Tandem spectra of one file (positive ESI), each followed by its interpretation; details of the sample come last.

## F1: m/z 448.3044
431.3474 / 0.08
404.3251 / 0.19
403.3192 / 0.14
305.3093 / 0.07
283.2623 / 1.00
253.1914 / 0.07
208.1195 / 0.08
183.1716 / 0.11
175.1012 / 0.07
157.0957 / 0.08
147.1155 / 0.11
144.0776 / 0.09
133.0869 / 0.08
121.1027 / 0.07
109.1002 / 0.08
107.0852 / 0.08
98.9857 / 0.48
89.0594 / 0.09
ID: Ion formula probably C26H42NO5+. A better scan would help confirm this. Eluted at 7.4 min.

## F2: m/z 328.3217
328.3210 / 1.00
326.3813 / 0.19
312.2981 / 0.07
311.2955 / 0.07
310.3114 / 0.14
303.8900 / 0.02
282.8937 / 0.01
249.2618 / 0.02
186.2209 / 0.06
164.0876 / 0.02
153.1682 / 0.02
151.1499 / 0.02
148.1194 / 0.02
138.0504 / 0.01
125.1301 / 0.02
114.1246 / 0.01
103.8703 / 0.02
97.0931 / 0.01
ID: The ion is C20H42NO2+. A better scan would help confirm this. Eluted at 7.4 min.

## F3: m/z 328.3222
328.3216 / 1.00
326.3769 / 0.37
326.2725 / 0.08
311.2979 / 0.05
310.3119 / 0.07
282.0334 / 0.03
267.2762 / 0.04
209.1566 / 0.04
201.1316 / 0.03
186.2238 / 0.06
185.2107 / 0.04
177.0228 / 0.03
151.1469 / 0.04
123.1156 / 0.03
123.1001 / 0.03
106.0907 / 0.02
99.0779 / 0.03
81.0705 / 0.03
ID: The ion is C20H42NO2+. A better scan would help confirm this. Eluted at 7.4 min.

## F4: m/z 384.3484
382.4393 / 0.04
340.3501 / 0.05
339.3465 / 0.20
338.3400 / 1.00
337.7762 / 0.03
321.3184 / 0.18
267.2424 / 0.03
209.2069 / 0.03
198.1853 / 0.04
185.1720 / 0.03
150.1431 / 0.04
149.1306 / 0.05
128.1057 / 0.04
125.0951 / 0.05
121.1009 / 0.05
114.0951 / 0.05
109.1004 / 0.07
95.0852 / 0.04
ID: Likely formula C23H45NO3 ([M+H]+, ion C23H46NO3+). A better scan would help confirm this. Eluted at 7.7 min.
Annotated peaks: 338.3400 = C22H44NO+ loss of CH2O2; 128.1057 = C7H14NO+; 125.0951 = C8H13O+; 121.1009 = C9H13+; 109.1004 = C8H13+; 95.0852 = C7H11+

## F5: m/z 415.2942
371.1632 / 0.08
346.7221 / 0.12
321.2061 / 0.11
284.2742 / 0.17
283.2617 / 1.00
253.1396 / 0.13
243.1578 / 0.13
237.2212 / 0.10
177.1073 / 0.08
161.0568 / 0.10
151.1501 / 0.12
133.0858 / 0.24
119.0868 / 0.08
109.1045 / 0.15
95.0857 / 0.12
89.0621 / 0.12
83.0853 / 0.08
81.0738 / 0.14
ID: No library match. No confident formula. Fragments with one fitting formula: 95.0857 C7H11+, 83.0853 C6H11+. Eluted at 7.4 min.

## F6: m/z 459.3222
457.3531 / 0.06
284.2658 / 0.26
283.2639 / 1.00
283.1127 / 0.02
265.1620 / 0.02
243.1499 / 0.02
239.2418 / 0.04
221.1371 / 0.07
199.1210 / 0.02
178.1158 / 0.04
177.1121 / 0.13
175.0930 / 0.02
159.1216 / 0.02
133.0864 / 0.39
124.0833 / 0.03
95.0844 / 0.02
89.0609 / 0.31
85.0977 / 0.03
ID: Ion formula probably C27H43N2O4+. A better scan would help confirm this. Eluted at 7.3 min.

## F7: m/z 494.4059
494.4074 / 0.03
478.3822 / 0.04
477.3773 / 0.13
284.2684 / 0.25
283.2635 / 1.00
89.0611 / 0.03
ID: The ion is C26H56NO7+. Much of the strong signal is not assigned to this ion. Eluted at 7.6 min.

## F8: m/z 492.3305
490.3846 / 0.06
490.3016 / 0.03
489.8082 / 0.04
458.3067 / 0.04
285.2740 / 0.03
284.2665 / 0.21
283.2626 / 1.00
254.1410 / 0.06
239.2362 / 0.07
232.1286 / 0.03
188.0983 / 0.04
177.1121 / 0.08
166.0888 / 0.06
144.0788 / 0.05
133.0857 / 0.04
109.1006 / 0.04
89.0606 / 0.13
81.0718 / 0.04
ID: Ion formula probably C28H46NO6+. A better scan would help confirm this. Eluted at 7.3 min.
Annotated peaks: 283.2626 = C18H35O2+; 239.2362 = C16H31O+; 109.1006 = C8H13+

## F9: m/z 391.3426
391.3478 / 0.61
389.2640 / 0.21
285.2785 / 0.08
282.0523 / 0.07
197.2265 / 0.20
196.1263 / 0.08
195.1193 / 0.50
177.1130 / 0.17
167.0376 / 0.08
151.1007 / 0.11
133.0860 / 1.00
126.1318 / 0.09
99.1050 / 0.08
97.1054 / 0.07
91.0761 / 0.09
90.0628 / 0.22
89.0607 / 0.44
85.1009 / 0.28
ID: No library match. No confident formula. Fragments with one fitting formula: 85.1009 C6H13+. Eluted at 7.3 min.

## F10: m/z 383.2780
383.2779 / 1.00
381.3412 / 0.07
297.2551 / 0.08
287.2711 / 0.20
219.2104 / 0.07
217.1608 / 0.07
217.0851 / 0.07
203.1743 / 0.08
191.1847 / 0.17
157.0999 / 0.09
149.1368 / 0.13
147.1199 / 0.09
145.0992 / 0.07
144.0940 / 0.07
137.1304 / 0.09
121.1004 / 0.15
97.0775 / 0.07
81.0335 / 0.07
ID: Ion formula probably C22H39O5+. A better scan would help confirm this. Eluted at 7.2 min.

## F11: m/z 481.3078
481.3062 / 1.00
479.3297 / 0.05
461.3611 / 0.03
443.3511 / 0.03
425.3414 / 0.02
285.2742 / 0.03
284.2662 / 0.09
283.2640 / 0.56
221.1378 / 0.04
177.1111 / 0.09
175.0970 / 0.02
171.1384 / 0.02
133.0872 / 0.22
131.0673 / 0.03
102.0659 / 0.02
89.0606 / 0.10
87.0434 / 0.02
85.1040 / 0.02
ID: Ion formula probably C29H46KO3+. Another ion of the same compound would help confirm this. Eluted at 7.3 min.

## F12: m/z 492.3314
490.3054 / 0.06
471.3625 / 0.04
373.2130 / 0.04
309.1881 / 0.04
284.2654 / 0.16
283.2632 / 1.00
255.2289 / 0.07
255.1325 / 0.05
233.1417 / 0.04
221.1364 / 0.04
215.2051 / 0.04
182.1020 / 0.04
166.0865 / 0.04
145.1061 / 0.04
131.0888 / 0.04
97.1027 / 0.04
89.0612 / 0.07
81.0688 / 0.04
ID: Ion formula probably C28H46NO6+. A better scan would help confirm this. Eluted at 7.3 min.
Annotated peaks: 283.2632 = C18H35O2+; 166.0865 = C9H12NO2+

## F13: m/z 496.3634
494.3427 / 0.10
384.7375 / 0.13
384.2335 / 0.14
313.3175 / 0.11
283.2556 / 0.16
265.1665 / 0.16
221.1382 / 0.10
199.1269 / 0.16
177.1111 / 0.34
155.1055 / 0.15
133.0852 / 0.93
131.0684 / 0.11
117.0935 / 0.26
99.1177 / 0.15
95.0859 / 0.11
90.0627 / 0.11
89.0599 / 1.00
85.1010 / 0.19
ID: Ion formula probably C28H50NO6+. Eluted at 7.6 min.
Annotated peaks: 265.1665 = C15H23NO3+•; 155.1055 = C9H15O2+; 95.0859 = C7H11+; 85.1010 = C6H13+

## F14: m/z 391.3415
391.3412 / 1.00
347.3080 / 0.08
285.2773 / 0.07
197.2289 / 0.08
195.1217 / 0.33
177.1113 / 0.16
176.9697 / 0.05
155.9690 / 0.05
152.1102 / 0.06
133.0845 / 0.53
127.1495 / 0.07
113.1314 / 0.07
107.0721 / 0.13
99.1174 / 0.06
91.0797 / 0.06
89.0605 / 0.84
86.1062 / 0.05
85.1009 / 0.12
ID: Likely formula C22H46O5 ([M+H]+, ion C22H47O5+). A better scan would help confirm this. Eluted at 7.3 min.
Possible structures for C22H46O5 [M+H]+ (probability): 2-[2-[2-(2-tetradecoxyethoxy)ethoxy]ethoxy]ethanol, CCCCCCCCCCCCCCOCCOCCOCCOCCO: 33%; 2-[2-[2-(2-tetradecan-6-yloxyethoxy)ethoxy]ethoxy]ethanol, CCCCCCCCC(CCCCC)OCCOCCOCCOCCO: 4%; none of these: 63%
Annotated peaks: 391.3412 = precursor; 285.2773 = C18H37O2+ loss of C4H10O3; 195.1217 = C8H19O5+ loss of C14H28; 113.1314 = C8H17+; 99.1174 = C7H15+; 85.1009 = C6H13+

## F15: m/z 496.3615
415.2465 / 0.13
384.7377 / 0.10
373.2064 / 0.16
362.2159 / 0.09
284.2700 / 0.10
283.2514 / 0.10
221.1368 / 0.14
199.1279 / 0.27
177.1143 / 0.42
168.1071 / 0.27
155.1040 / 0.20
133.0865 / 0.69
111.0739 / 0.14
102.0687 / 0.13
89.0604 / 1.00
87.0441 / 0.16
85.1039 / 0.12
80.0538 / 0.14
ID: Ion formula probably C28H50NO6+. A better scan would help confirm this. Eluted at 7.6 min.
Annotated peaks: 87.0441 = C4H7O2+

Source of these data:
Source: Homo sapiens
Acquired on: maXis
Study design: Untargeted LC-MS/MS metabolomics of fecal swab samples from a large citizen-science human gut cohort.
Clinical group: unhealthy (not otherwise specified)
Extract: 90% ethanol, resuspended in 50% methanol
Material: feces
Title: AmericanGut3K dataset
